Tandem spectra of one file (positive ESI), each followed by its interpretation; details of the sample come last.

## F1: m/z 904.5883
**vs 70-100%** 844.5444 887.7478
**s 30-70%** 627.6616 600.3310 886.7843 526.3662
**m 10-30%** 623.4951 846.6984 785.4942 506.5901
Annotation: Ion formula probably C47H87NO13P+. Eluted at 16.9 min.

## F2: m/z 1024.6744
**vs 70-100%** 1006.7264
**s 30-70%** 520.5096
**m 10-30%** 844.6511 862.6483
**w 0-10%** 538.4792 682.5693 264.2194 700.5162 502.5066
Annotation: Ion formula probably C52H98NO18+. A better scan would help confirm this. Some main peaks are unassigned, so the spectrum may be mixed. Eluted at 17.5 min.

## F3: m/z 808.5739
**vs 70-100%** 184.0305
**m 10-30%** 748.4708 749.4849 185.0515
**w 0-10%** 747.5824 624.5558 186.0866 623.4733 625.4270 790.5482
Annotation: A weak lead: PC 38:6, C46H80NO8P, [M+H]+. What was isolated is the M+2 isotope of that ion. Eluted at 17.4 min.

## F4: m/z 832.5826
**vs 70-100%** 183.9924 [C7H5O4P+•]
**m 10-30%** 773.4886 772.5497
**w 0-10%** 649.4990 771.9207 576.2843 648.5005 546.4058
Annotation: Ion formula probably C48H83NO8P+. Eluted at 17.8 min.

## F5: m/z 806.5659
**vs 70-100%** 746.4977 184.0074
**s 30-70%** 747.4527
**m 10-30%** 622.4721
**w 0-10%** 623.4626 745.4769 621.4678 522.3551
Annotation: Ion formula probably C46H81NO8P+. A better scan would help confirm this. Some main peaks are unassigned, so the spectrum may be mixed. Eluted at 17.4 min.

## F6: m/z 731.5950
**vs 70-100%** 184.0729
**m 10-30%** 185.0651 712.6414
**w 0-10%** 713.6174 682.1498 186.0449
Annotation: A weak lead: SM 36:2;O2, C41H81N2O6P, [M+H]+. What was isolated is the M+2 isotope of that ion. Eluted at 18.3 min.

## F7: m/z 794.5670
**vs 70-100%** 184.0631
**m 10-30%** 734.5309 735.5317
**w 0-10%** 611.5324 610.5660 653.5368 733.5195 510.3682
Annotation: Ion formula probably C45H81NO8P+. A better scan would help confirm this. Eluted at 17.8 min.

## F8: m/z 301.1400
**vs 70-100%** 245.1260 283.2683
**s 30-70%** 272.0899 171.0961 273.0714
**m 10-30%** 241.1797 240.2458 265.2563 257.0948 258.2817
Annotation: Ion formula probably C16H22NaO4+. A better scan would help confirm this. Eluted at 17.8 min.

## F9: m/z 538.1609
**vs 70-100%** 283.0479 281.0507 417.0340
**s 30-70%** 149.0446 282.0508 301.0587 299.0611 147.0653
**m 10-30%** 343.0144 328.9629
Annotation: By mass alone: 149.0446 C5H9O5+, 147.0653 C6H11O4+. No confident formula. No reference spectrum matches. Eluted at 18.5 min.

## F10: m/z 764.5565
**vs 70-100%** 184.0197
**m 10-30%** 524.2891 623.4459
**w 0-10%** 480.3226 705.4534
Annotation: Ion formula probably C44H79NO7P+. Some main peaks are unassigned, so the spectrum may be mixed. Eluted at 18.1 min.

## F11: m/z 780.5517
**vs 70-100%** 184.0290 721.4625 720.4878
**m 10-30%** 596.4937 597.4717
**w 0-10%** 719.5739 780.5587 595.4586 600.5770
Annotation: Likely the lipid PC 36:5 (C44H78NO8P, [M+H]+). Eluted at 17.5 min.

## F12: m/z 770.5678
**vs 70-100%** 184.0594 [C8H10NO4+]
**s 30-70%** 645.5766 646.5416 [C40H72NO5+ (C3H9O3P lost)]
**w 0-10%** 508.4376
Annotation: Ion formula probably C43H81NO8P+. Likely class: Glycerophospholipids. Eluted at 17.9 min.

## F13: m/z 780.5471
**vs 70-100%** 146.9816 [C2H5NaO4P+] 597.4844
**s 30-70%** 575.5030 [C37H67O4+] 184.0732
**m 10-30%** 721.4768 [C39H71NaO8P+ (C3H9N lost)]
**w 0-10%** 465.2368 [C23H39NaO6P+] 780.5505 [C42H80NNaO8P+ (precursor)] 441.2371 263.2369 95.0852
Annotation: Likely formula C42H80NO8P ([M+Na]+, ion C42H80NNaO8P+). Likely class: Glycerophospholipids. Eluted at 18.9 min.

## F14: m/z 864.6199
**vs 70-100%** 806.6375 [C44H88NO11+ (C2H2S lost)]
**m 10-30%** 667.6292 805.5762
**w 0-10%** 779.5903 668.5645 [C40H78NO4S+ (C6H12O7 lost)] 804.6649 722.1987 846.7502 828.5882 681.4178
Annotation: Ion formula probably C46H90NO11S+. A better scan would help confirm this. Eluted at 17.0 min.

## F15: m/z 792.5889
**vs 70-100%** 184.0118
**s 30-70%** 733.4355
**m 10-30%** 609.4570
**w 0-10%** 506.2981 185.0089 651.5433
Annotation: Ion formula probably C46H83NO7P+. A better scan would help confirm this. Eluted at 18.3 min.

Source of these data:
Sample origin: Homo sapiens
Preparation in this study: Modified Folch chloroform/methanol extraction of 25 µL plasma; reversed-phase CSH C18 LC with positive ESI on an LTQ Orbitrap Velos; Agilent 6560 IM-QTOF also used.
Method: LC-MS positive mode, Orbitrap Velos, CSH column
Extract: modified Folch chloroform/methanol
Material: plasma
Project: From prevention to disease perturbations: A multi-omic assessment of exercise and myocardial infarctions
